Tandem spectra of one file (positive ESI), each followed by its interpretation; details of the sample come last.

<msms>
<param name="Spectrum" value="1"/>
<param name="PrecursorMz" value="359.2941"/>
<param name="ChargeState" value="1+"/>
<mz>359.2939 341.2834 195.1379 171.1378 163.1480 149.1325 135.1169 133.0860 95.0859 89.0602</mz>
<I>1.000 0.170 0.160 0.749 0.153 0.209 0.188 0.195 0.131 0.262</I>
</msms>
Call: By mass alone: 163.1480 C12H19+, 149.1325 C11H17+, 135.1169 C10H15+, 95.0859 C7H11+, 89.0602 C4H9O2+. Possible markers: 89.0602 (polyethylene glycol unit). No confident formula. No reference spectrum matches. Eluted at 5.6 min.

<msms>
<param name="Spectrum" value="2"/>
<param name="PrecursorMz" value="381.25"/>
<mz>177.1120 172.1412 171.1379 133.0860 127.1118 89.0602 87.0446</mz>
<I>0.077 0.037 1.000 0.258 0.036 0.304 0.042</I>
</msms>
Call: By mass alone: 89.0602 C4H9O2+. Possible markers: 89.0602 (polyethylene glycol unit). No confident formula. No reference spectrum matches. Eluted at 5.6 min.

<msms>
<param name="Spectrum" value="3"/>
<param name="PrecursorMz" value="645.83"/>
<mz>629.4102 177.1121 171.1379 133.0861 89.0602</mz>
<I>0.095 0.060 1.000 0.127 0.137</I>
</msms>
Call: By mass alone: 133.0861 C6H13O3+, 89.0602 C4H9O2+. No confident formula. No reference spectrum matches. Eluted at 5.8 min.

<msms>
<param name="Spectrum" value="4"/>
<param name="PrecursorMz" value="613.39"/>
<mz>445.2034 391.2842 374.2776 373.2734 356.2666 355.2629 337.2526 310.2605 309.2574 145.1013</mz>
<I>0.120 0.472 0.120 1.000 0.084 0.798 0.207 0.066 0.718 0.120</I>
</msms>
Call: By mass alone: 145.1013 C11H13+. No confident formula. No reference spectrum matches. Eluted at 5.8 min.

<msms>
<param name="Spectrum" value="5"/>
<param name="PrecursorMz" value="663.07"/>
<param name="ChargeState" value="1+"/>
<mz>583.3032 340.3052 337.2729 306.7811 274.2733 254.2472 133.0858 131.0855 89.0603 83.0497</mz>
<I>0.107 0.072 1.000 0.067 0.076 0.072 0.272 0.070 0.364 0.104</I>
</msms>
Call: By mass alone: 131.0855 C10H11+, 89.0603 C4H9O2+, 83.0497 C5H7O+. Possible markers: 89.0603 (polyethylene glycol unit). No confident formula. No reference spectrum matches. Eluted at 5.9 min.

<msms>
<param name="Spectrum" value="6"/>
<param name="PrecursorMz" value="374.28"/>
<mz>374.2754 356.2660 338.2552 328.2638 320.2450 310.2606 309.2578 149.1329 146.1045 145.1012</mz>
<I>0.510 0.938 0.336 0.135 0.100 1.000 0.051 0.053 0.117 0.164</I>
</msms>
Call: By mass alone: 149.1329 C11H17+, 145.1012 C11H13+. No confident formula. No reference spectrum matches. Eluted at 5.9 min.

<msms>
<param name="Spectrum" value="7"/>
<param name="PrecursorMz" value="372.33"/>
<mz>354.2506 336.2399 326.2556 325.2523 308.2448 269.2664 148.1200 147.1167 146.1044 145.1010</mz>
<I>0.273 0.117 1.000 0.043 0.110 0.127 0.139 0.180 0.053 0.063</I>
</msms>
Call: By mass alone: 147.1167 C11H15+, 145.1010 C11H13+. No confident formula. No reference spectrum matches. Eluted at 5.9 min.

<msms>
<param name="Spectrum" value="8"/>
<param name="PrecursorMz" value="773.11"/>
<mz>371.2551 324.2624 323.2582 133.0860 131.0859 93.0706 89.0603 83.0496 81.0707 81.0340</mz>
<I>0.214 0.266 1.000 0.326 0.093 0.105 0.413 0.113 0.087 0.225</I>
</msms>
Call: By mass alone: 131.0859 C10H11+, 93.0706 C7H9+, 89.0603 C4H9O2+, 83.0496 C5H7O+, 81.0707 C6H9+, 81.0340 C5H5O+. Possible markers: 89.0603 (polyethylene glycol unit). No confident formula. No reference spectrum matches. Eluted at 5.9 min.

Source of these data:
Source: Homo sapiens
Instrument: Q Exactive
Sample metadata: material: feces; method: Q Exactive
Dataset: AMG SeedGrant
Keywords: fecal, American gut, uk gut
MassIVE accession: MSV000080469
